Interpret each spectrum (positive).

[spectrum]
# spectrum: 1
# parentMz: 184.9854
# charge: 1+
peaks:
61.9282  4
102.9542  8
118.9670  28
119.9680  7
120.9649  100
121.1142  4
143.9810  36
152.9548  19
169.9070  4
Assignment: Reads as inorganic or metal-containing ion. tR 5.6 min.

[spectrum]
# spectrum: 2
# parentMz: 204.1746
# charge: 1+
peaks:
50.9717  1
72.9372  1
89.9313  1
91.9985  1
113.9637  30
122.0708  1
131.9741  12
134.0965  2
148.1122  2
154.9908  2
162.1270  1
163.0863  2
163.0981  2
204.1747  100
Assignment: Tentative composition C14H22N+. This scan alone may not settle the call. tR 5.7 min.

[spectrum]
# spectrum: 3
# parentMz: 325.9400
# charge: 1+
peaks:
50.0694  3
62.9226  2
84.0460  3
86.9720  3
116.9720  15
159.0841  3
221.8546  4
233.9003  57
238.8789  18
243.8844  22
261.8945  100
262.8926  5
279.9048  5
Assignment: Reads as inorganic or metal-containing ion. tR 5.7 min.

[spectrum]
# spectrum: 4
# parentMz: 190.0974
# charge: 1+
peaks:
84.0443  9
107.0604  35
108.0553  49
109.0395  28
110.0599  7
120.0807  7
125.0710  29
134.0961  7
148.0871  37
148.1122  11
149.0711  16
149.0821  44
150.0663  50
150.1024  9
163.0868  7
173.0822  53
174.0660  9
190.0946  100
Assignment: Mass differences fit HCN to 163.0868, C2H2O to 148.0871. Likely formula C10H11N3O ([M+H]+, ion C10H12N3O+). tR 5.7 min.
Chance of each structure for C10H11N3O [M+H]+: Cc1cc(C)n2c(=O)cc(C)nc2n1 (in silico): 0.15; Cc1cc(=O)n2c3c(nc2[nH]1)CCC3: 0.04; other: 0.81

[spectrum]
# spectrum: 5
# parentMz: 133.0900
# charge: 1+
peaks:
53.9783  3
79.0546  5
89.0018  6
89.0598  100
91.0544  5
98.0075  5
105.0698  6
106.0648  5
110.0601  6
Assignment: No annotation. tR 5.7 min.

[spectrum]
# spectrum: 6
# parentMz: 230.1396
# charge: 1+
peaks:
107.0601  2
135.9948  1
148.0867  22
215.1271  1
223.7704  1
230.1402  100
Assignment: Likely formula C12H15N5 ([M+H]+, ion C12H16N5+). tR 5.7 min.

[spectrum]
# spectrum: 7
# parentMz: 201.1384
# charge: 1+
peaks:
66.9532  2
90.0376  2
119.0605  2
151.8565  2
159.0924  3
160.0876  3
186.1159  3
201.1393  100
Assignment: Mass differences fit C3H6 to 159.0924. Likely formula C13H16N2 ([M+H]+, ion C13H17N2+). tR 5.7 min.

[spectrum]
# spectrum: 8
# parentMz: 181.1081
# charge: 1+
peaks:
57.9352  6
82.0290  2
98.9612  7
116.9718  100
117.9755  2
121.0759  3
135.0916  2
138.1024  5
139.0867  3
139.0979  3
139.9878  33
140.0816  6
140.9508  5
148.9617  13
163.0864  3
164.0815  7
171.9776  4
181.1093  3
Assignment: Tentative composition C8H13N4O+. This ion alone may not settle the call. Some main peaks are unassigned, so the spectrum may be mixed. tR 5.8 min.

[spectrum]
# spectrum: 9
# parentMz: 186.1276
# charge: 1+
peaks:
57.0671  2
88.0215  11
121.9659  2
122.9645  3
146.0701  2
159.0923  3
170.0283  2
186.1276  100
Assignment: Reads as inorganic or metal-containing ion. This scan alone may not settle the call. tR 5.8 min.

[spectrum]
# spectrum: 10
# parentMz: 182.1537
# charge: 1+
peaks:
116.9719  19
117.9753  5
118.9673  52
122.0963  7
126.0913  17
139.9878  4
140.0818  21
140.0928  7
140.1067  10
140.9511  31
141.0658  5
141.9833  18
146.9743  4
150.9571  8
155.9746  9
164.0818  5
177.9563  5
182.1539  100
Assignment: Reads as inorganic or metal-containing ion. This scan alone may not settle the call. tR 5.8 min.

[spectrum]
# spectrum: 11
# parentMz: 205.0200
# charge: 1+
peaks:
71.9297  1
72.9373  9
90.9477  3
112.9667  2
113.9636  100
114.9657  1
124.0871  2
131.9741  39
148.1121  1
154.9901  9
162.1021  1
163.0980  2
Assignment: Reads as inorganic or metal-containing ion. tR 5.8 min.

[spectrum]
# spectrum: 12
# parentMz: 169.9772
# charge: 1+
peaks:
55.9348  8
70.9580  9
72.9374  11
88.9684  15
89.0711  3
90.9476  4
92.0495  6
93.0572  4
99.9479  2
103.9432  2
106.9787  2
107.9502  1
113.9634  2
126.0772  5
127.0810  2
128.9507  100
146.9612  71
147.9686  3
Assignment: Reads as inorganic or metal-containing ion. tR 5.8 min.

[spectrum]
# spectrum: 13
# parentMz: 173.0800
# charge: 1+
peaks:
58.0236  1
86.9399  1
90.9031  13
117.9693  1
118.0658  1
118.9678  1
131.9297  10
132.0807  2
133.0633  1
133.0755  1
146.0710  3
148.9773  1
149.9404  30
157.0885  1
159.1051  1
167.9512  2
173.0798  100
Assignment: Unassigned. tR 5.8 min.

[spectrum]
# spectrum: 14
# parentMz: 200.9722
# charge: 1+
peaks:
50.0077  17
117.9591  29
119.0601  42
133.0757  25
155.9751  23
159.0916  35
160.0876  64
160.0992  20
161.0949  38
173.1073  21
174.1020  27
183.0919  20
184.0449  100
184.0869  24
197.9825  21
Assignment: Reads as inorganic or metal-containing ion. This scan alone may not settle the call. tR 5.8 min.

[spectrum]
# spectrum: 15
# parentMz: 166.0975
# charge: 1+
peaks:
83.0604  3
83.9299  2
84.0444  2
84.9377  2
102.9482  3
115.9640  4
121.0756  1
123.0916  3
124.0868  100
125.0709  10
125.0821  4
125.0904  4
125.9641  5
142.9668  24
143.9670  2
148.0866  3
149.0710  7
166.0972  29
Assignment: Mass differences fit C2H2O to 124.0868. Likely formula C8H11N3O ([M+H]+, ion C8H12N3O+). tR 5.8 min.
Chance of each structure for C8H11N3O [M+H]+: N-(2,5-dimethylpyrimidin-4-yl)acetamide, CC(=O)Nc1nc(C)ncc1C (in silico): 0.08; N-(4,6-dimethylpyrimidin-2-yl)acetamide, CC(=O)Nc1nc(C)cc(C)n1: 0.04; other: 0.88

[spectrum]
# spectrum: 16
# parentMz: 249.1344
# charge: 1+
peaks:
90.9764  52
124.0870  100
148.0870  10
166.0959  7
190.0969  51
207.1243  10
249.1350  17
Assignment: Tentative composition C12H17N4O2+. tR 5.8 min.

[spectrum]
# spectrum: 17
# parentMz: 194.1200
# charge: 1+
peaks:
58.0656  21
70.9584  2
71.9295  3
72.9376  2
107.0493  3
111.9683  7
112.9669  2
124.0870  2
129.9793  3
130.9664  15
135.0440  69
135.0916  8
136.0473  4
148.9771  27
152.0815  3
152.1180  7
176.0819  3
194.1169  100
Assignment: Not annotated. tR 5.8 min.

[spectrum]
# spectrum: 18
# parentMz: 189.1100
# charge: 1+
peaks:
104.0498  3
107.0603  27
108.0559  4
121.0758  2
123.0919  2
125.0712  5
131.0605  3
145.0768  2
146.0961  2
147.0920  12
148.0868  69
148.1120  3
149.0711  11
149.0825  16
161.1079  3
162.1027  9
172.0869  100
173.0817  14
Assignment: No annotation. tR 5.8 min.

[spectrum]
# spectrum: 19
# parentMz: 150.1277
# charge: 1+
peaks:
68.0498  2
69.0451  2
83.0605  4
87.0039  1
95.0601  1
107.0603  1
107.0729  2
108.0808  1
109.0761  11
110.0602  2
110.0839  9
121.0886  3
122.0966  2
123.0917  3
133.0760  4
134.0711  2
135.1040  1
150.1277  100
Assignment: Mass differences fit C2H4 to 122.0966. Composition C10H16N+; not identified further. tR 5.8 min.

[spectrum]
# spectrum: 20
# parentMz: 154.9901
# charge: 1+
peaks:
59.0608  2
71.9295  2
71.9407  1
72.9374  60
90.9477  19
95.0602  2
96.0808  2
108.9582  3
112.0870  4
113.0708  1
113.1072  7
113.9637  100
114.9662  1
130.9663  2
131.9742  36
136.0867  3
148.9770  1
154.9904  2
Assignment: Reads as inorganic or metal-containing ion. tR 5.8 min.

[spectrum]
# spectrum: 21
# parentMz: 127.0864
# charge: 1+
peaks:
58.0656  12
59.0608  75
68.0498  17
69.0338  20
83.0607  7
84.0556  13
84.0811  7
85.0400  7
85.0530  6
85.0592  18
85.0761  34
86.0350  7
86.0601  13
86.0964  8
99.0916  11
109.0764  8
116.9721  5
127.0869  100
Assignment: Mass differences fit H2O to 109.0764, CO to 99.0916, C2H2O to 85.0761. Likely formula C6H10N2O ([M+H]+, ion C6H11N2O+). tR 5.8 min.
Chance of each structure for C6H10N2O [M+H]+: 2,4-dimethyl-4,5-dihydro-1H-pyrimidin-6-one, CC1=NC(C)CC(=O)N1: 0.45; 2-methyl-1,4,5,6-tetrahydro-1,3-diazepin-7-one, CC1=NCCCC(=O)N1: 0.06; other: 0.49

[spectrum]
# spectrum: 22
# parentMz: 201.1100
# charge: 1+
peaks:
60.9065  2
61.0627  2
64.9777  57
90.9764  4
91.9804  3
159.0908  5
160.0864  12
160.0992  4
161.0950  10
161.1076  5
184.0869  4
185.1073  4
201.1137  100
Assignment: Unknown. tR 5.8 min.

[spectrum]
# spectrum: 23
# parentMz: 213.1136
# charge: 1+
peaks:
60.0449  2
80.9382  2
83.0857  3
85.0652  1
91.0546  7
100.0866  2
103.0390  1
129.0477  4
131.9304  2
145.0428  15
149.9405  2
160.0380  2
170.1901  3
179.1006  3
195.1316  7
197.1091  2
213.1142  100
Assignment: Reads as inorganic or metal-containing ion. This scan alone may not settle the call. tR 5.9 min.

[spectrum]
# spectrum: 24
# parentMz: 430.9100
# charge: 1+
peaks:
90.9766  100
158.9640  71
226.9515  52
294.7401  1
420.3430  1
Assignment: Reads as inorganic or metal-containing ion. tR 5.9 min.

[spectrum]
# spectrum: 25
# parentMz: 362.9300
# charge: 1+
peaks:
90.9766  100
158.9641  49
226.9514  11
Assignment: Likely salt cluster ion: C2H9O10SNa6+. tR 5.9 min.

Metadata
Mass spectrometer: Q Exactive
Run type: blank
Method: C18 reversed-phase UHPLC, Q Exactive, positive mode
Study: SEED - Rat Cecum
